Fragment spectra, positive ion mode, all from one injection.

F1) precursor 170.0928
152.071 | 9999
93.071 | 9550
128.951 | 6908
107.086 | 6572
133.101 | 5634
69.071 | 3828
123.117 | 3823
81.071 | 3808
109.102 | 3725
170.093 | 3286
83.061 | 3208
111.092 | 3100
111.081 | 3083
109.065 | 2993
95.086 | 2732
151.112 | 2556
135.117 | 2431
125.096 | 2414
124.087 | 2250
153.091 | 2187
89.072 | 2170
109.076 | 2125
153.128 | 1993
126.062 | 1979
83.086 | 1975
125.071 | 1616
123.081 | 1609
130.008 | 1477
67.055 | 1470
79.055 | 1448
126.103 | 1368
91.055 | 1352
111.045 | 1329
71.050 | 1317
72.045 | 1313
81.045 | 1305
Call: Small ions: 133.101 C10H13+, 126.103 C6H12N3+, 125.096 C8H13O+, 125.071 C6H9N2O+, 124.087 C6H10N3+, 123.081 C8H11O+, 111.092 C6H11N2+, 111.081 C7H11O+, 111.045 C6H7O2+, 109.102 C8H13+, 109.076 C6H9N2+, 109.065 C7H9O+, 107.086 C8H11+, 95.086 C7H11+, 93.071 C7H9+, 91.055 C7H7+. Observed at 6.4 min.

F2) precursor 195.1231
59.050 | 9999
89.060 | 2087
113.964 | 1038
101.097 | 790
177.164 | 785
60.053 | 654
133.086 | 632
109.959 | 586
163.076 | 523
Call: Small ions: 133.086 C6H13O3+, 101.097 C6H13O+. Observed at 6.7 min.

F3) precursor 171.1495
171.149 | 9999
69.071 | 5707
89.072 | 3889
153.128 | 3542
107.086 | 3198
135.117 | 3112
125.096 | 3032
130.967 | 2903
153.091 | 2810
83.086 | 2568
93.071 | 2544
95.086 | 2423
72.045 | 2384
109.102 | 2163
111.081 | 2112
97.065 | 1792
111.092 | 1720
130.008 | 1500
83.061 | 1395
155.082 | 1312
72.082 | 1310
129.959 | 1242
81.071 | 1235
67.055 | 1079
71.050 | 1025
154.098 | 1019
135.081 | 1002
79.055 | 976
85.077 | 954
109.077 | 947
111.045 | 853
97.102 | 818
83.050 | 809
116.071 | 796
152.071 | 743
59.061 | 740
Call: Small ions: 125.096 C8H13O+, 111.092 C6H11N2+, 111.081 C7H11O+, 109.102 C8H13+, 97.102 C7H13+, 97.065 C6H9O+, 95.086 C7H11+. Observed at 6.8 min.

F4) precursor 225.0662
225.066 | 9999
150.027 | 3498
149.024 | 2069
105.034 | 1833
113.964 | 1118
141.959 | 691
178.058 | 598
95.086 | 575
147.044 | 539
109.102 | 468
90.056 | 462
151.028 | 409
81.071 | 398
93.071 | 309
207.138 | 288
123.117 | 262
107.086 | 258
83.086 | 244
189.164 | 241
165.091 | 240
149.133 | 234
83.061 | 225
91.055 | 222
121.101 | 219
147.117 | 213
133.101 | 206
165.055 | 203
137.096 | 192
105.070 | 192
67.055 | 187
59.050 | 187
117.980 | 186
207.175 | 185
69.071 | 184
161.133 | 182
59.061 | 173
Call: Small ions: 137.096 C9H13O+, 133.101 C10H13+, 121.101 C9H13+, 109.102 C8H13+, 107.086 C8H11+, 105.070 C8H9+, 95.086 C7H11+. Observed at 6.9 min.

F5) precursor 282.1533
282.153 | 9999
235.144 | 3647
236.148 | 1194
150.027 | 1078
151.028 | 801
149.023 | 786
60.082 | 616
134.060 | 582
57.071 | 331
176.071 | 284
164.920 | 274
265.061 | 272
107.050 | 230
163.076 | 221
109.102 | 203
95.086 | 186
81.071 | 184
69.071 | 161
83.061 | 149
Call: Small ions: 109.102 C8H13+, 107.050 C7H7O+, 95.086 C7H11+. Observed at 6.9 min.

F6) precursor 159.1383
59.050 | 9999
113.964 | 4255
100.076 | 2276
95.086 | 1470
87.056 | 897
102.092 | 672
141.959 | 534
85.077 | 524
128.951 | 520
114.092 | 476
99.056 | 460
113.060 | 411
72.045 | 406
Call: Small ions: 102.092 C5H12NO+, 100.076 C5H10NO+. Observed at 7.0 min.

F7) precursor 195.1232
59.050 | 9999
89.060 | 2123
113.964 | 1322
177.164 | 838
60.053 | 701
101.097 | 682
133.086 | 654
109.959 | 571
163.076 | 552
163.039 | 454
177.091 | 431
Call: Small ions: 133.086 C6H13O3+, 101.097 C6H13O+. Observed at 7.0 min.

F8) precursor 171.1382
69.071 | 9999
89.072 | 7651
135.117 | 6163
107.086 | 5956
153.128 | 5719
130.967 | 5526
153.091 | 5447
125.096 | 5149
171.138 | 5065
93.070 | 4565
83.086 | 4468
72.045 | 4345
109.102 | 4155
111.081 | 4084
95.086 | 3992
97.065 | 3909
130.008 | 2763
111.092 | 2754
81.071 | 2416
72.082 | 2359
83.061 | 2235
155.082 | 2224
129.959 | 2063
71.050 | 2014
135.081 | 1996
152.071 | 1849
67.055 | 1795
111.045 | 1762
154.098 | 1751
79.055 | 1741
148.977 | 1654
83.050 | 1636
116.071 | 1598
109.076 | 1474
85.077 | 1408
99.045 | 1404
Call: Small ions: 153.128 C10H17O+, 125.096 C8H13O+, 111.092 C6H11N2+, 111.081 C7H11O+, 109.102 C8H13+, 99.045 C5H7O2+, 97.065 C6H9O+, 95.086 C7H11+. Observed at 7.0 min.

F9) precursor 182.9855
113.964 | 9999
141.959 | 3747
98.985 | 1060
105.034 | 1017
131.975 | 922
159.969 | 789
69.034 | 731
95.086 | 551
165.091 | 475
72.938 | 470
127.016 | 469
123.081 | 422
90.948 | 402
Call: Reads as inorganic or metal-containing ion. (p = 0.80). Observed at 7.3 min.

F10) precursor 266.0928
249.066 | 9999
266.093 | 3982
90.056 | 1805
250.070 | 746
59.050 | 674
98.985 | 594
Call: Small ions: 90.056 C3H8NO2+. Observed at 7.4 min.

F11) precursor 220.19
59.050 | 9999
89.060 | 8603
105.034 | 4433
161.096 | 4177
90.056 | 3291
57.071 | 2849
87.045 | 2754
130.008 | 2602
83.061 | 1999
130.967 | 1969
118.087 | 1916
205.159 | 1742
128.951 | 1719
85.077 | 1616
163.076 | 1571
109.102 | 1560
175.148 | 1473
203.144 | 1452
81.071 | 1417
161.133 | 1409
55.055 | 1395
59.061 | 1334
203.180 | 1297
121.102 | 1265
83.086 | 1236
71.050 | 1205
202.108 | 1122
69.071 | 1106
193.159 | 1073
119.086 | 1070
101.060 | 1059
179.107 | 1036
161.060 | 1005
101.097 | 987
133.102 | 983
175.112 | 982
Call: Small ions: 118.087 C5H12NO2+. Observed at 7.5 min.

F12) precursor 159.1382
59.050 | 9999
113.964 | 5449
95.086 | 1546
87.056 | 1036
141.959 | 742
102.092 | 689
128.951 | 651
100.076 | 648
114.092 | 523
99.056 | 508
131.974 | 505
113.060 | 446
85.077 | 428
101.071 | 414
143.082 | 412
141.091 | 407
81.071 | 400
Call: Small ions: 114.092 C6H12NO+, 102.092 C5H12NO+, 100.076 C5H10NO+. Observed at 7.7 min.

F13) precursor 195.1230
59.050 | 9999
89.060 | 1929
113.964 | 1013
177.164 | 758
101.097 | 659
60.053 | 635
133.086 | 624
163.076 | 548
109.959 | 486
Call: Small ions: 133.086 C6H13O3+, 101.097 C6H13O+. Observed at 7.7 min.

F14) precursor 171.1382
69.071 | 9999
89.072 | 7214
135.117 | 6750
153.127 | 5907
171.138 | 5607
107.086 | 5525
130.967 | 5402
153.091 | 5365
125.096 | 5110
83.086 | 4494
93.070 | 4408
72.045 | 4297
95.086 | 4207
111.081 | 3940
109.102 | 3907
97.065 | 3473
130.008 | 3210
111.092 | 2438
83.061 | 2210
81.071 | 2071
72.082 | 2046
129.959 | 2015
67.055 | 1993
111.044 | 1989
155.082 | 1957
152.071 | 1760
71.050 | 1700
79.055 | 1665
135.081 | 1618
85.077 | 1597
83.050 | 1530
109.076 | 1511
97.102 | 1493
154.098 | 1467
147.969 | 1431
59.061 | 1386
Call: Small ions: 153.127 C10H17O+, 125.096 C8H13O+, 111.092 C6H11N2+, 111.081 C7H11O+, 109.102 C8H13+, 97.102 C7H13+, 97.065 C6H9O+, 95.086 C7H11+. Observed at 7.8 min.

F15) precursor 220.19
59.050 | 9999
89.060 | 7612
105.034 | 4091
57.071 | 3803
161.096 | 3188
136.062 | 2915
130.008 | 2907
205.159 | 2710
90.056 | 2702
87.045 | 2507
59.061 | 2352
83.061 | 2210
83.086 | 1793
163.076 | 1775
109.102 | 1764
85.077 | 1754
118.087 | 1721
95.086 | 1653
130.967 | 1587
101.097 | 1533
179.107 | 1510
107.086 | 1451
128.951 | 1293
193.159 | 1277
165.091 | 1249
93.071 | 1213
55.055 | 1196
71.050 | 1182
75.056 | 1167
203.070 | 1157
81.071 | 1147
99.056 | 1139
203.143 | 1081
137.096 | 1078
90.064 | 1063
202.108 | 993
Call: Small ions: 118.087 C5H12NO2+, 101.097 C6H13O+. Observed at 7.9 min.

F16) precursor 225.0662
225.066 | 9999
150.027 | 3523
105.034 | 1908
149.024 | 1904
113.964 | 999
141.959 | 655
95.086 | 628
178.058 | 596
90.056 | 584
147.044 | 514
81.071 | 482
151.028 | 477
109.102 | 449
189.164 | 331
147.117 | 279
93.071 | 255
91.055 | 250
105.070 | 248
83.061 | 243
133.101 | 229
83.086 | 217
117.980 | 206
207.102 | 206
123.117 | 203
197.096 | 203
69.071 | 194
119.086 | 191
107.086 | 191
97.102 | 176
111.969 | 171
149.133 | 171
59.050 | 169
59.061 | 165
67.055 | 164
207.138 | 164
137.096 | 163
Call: Small ions: 133.101 C10H13+, 119.086 C9H11+, 109.102 C8H13+, 107.086 C8H11+, 105.070 C8H9+, 93.071 C7H9+. Observed at 7.9 min.

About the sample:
Species: Aspergillus terreus
Acquired on: Q Exactive
Project: FAC-MS A terreus
Repository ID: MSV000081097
